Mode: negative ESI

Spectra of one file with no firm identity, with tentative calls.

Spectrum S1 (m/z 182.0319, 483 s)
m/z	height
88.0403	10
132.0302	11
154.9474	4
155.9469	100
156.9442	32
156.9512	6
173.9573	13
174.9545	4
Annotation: Reads as inorganic or metal-containing ion.

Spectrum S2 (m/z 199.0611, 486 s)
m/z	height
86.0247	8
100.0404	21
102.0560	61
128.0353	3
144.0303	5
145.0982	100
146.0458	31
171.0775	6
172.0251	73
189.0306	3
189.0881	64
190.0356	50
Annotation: Tentative composition C9H11O5-. Some main peaks are unassigned, so the spectrum may be mixed.

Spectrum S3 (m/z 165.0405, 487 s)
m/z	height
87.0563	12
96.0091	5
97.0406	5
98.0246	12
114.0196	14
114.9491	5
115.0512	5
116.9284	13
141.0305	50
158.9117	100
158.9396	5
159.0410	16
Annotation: By mass alone: 114.0196 C4H4NO3-, 98.0246 C4H4NO2-, 97.0406 C4H5N2O-, 96.0091 C4H2NO2-, 87.0563 C3H7N2O-.
